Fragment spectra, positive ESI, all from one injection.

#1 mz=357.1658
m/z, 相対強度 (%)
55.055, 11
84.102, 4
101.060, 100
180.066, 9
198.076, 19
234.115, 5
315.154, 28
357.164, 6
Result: Losses from the precursor: C2H2O to 315.154. Low-mass fragments fit 101.060 C5H9O2+, 55.055 C4H7+. Ranked ion formulas (unconfirmed): C16H25N2O7+ (score 0.30, explains 86%). Eluted at 69 s.

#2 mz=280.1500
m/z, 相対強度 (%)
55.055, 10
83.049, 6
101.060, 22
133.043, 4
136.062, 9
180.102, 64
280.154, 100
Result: Low-mass fragments fit 101.060 C5H9O2+, 83.049 C5H7O+, 55.055 C4H7+. Eluted at 57 s.

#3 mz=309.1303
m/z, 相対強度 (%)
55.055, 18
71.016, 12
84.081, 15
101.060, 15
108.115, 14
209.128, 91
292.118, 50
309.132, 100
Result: Low-mass fragments fit 101.060 C5H9O2+, 84.081 C5H10N+, 55.055 C4H7+. Commonly read as 84.081 (lysine or pipecolate immonium), though other structures fit. Eluted at 169 s.

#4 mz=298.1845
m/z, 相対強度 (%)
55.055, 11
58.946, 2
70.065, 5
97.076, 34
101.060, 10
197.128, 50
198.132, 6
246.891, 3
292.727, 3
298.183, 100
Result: Low-mass fragments fit 101.060 C5H9O2+, 97.076 C5H9N2+, 70.065 C4H8N+, 55.055 C4H7+. Eluted at 124 s.

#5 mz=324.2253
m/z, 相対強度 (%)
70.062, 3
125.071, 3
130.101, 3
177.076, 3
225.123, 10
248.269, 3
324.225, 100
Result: Composition C15H31N3NaO3+; not identified further. This ion alone may not settle the call. Eluted at 78 s.

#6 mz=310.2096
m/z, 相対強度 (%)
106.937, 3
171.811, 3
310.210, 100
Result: Composition C14H29N3NaO3+; not identified further. This ion alone may not settle the call. Eluted at 42 s.

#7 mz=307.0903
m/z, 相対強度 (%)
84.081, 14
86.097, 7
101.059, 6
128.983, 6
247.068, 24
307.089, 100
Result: Low-mass fragments fit 86.097 C5H12N+, 84.081 C5H10N+. Commonly read as 86.097 (leucine or isoleucine immonium), 84.081 (lysine or pipecolate immonium), though other structures fit. Eluted at 37 s.

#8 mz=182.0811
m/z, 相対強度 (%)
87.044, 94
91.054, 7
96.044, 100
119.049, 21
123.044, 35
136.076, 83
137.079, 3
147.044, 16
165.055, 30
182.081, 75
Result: Tentatively Tyrosine, NC(Cc1ccc(O)cc1)C(=O)O (C9H11NO3, [M+H]+). Eluted at 21 s.
Annotated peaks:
  m/z 182.081 precursor
  m/z 165.055 C9H9O3+
  m/z 147.044 C9H7O2+
  m/z 136.076 C8H10NO+
  m/z 123.044 C7H7O2+
  m/z 119.049 C8H7O+
  m/z 96.044 C5H6NO+
  m/z 91.054 C7H7+
  m/z 87.044 C4H7O2+
Candidates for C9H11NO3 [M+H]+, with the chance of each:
  Tyrosine, NC(Cc1ccc(O)cc1)C(=O)O: 66%
  none of these: 34%

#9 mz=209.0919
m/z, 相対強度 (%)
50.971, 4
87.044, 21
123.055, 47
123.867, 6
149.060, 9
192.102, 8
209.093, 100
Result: Tentatively 4-(3-carbamoylpyridin-1-ium-1-yl)butanoic acid, NC(=O)c1ccc[n+](CCCC(=O)O)c1 (C10H13N2O3, [M]+). Eluted at 52 s.
Annotated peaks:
  m/z 209.093 precursor
  m/z 149.060 C9H9O2+
  m/z 123.055 C6H7N2O+
  m/z 87.044 C4H7O2+
Candidates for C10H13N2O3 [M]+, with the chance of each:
  4-(3-carbamoylpyridin-1-ium-1-yl)butanoic acid, NC(=O)c1ccc[n+](CCCC(=O)O)c1: 69%
  none of these: 31%

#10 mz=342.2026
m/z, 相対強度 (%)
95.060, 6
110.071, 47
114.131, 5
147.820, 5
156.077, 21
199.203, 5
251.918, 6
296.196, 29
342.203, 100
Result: Ion C16H28N3O5+, likely [M+H]+ of C16H27N3O5; structure open. Likely class: Carboxylic acids and derivatives. Eluted at 45 s.
Annotated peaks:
  m/z 342.203 precursor
  m/z 296.196 C15H26N3O3+
  m/z 156.077 C6H10N3O2+
  m/z 110.071 C5H8N3+
  m/z 95.060 C5H7N2+
Candidates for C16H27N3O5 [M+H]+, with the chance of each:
  O=C(CC(O)CCCCCCCO)NC(Cc1cnc[nH]1)C(=O)O (in silico): 16%
  none of these: 84%

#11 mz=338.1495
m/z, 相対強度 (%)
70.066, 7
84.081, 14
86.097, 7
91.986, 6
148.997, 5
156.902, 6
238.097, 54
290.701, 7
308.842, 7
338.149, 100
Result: Tentative composition C19H20N3O3+. Eluted at 136 s.
Annotated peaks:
  m/z 338.149 precursor
  m/z 238.097 C14H12N3O+
  m/z 86.097 C5H12N+
  m/z 84.081 C5H10N+
  m/z 70.066 C4H8N+

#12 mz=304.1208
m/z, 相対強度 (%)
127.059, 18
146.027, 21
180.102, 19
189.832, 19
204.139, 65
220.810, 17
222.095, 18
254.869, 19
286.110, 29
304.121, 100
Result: Composition C13H22NO5S+; not identified further. A better scan would help confirm this. Eluted at 171 s.

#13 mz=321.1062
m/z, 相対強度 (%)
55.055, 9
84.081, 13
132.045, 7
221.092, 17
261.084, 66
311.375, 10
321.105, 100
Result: Low-mass fragments fit 84.081 C5H10N+, 55.055 C4H7+. Commonly read as 84.081 (lysine or pipecolate immonium), though other structures fit. Eluted at 38 s.

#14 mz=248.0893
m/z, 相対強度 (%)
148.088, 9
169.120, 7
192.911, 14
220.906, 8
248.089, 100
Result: Composition C11H15NNaO4+; not identified further. This ion alone may not settle the call. Eluted at 43 s.

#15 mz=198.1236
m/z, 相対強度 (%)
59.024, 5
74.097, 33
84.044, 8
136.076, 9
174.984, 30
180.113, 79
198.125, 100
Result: Losses from the precursor: H2O to 180.113. Low-mass fragments fit 136.076 C8H10NO+, 84.044 C4H6NO+, 74.097 C4H12N+. Eluted at 59 s.

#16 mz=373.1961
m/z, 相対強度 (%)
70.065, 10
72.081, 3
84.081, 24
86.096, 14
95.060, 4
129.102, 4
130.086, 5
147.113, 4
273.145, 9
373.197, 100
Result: Tentative composition C17H29N2O7+. This ion alone may not settle the call. Eluted at 29 s.
Annotated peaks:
  m/z 373.197 precursor
  m/z 273.145 C12H21N2O5+
  m/z 147.113 C6H15N2O2+
  m/z 130.086 C6H12NO2+
  m/z 129.102 C6H13N2O+
  m/z 95.060 C5H7N2+
  m/z 86.096 C5H12N+
  m/z 84.081 C5H10N+
  m/z 72.081 C4H10N+
  m/z 70.065 C4H8N+

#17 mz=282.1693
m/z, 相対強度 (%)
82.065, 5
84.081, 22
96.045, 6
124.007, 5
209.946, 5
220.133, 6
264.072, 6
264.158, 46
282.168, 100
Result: Composition C15H24NO4+; not identified further. Eluted at 158 s.

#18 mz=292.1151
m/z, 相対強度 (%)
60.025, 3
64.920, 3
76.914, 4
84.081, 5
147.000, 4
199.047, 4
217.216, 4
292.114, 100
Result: Tentative composition C13H19NNaO5+. This ion alone may not settle the call. Eluted at 152 s.

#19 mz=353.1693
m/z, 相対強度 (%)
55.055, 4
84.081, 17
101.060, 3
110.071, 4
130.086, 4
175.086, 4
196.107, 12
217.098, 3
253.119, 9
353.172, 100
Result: Low-mass fragments fit 130.086 C6H12NO2+, 110.071 C5H8N3+, 101.060 C5H9O2+, 84.081 C5H10N+, 55.055 C4H7+. Commonly read as 110.071 (histidine immonium), 84.081 (lysine or pipecolate immonium), though other structures fit. Eluted at 29 s.

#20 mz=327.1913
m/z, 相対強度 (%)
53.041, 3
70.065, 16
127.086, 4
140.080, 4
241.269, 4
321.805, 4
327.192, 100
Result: Low-mass fragments fit 127.086 C6H11N2O+, 70.065 C4H8N+. Commonly read as 70.065 (proline immonium), though other structures fit. Eluted at 127 s.

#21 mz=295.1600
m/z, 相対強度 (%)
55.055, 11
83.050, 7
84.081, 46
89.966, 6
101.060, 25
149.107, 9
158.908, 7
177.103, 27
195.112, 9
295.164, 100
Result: Low-mass fragments fit 149.107 C9H13N2+, 84.081 C5H10N+, 55.055 C4H7+. Commonly read as 84.081 (lysine or pipecolate immonium), though other structures fit. Eluted at 63 s.

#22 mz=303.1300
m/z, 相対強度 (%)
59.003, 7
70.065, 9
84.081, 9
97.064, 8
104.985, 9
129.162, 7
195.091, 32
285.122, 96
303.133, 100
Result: Low-mass fragments fit 84.081 C5H10N+, 70.065 C4H8N+. Eluted at 131 s.

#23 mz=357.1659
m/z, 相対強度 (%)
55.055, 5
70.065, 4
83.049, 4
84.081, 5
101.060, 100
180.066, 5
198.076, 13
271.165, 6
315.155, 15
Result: Losses from the precursor: C2H2O to 315.155. Low-mass fragments fit 101.060 C5H9O2+, 55.055 C4H7+. Ranked ion formulas (unconfirmed): C16H25N2O7+ (score 0.35, explains 100%). Eluted at 126 s.

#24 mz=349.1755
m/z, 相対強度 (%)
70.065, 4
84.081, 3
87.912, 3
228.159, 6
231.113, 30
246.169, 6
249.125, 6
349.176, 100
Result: Ranked ion formulas (unconfirmed): C18H25N2O5+ (score 0.67, explains 78%). Top candidate: [M+H]+ of C18H24N2O5. If C18H25N2O5+: fragments: 231.113 C13H15N2O2+, 228.159 C12H22NO3+, 84.081 C5H10N+, 70.065 C4H8N+. Eluted at 134 s.

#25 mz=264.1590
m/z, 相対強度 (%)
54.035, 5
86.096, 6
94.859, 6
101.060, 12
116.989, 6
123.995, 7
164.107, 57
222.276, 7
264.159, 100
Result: Ion C15H22NO3+, likely [M+H]+ of C15H21NO3; structure open. Eluted at 62 s.
Annotated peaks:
  m/z 264.159 precursor
  m/z 164.107 C10H14NO+
  m/z 101.060 C5H9O2+
  m/z 86.096 C5H12N+

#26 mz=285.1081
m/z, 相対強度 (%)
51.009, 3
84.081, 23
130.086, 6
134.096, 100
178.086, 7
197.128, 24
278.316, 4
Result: Ranked ion formulas (unconfirmed): C12H17N2O6+ (score 0.72, explains 86%). Top candidate: [M+H]+ of C12H16N2O6. If C12H17N2O6+: peaks explained: 197.128 C10H17N2O2+, 178.086 C10H12NO2+, 134.096 C9H12N+, 130.086 C6H12NO2+, 84.081 C5H10N+. Eluted at 115 s.

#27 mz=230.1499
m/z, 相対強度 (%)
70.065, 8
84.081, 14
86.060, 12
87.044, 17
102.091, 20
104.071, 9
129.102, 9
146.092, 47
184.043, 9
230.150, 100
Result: Tentative composition C10H20N3O3+. This spectrum alone may not be enough to confirm it. Eluted at 36 s.
Annotated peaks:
  m/z 230.150 precursor
  m/z 146.092 C5H12N3O2+
  m/z 129.102 C6H13N2O+
  m/z 104.071 C4H10NO2+
  m/z 102.091 C5H12NO+
  m/z 87.044 C4H7O2+
  m/z 86.060 C4H8NO+
  m/z 84.081 C5H10N+
  m/z 70.065 C4H8N+
Candidates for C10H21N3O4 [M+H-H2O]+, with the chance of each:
  Thr-Lys, CC(O)C(N)C(=O)NC(CCCCN)C(=O)O: 12%
  none of these: 88%

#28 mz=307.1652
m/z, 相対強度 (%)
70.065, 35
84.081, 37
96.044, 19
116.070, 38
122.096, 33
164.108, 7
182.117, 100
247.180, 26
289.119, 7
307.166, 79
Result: Ion C16H23N2O4+, likely [M+H]+ of C16H22N2O4; structure open. A better scan would help confirm this. Eluted at 131 s.
Annotated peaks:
  m/z 307.166 precursor
  m/z 182.117 C10H16NO2+
  m/z 164.108 C10H14NO+
  m/z 122.096 C8H12N+
  m/z 116.070 C5H10NO2+
  m/z 96.044 C5H6NO+
  m/z 84.081 C5H10N+
  m/z 70.065 C4H8N+

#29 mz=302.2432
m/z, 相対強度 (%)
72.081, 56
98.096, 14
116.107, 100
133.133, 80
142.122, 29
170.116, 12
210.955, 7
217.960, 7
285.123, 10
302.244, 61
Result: Ion C15H32N3O3+, likely [M+H]+ of C15H31N3O3; structure open. Likely class: Carboxylic acids and derivatives. Eluted at 77 s.
Annotated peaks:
  m/z 302.244 precursor
  m/z 142.122 C8H16NO+
  m/z 133.133 C6H17N2O+
  m/z 116.107 C6H14NO+
  m/z 98.096 C6H12N+
  m/z 72.081 C4H10N+

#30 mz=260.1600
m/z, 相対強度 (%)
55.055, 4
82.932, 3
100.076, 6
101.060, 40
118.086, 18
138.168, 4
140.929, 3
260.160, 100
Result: Ion C11H22N3O4+, likely [M+H]+ of C11H21N3O4; structure open. Eluted at 48 s.
Annotated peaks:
  m/z 260.160 precursor
  m/z 118.086 C5H12NO2+
  m/z 101.060 C5H9O2+
  m/z 100.076 C5H10NO+
  m/z 55.055 C4H7+

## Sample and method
Species: Rattus norvegicus
Acquired on: Q Exactive
This injection: extract: 50% MeOH; setting: site MI; method: C18 reverse phase, positive mode, Q Exactive; material: cecum
Dataset: CMI - SEED - Cecum Metabolomics
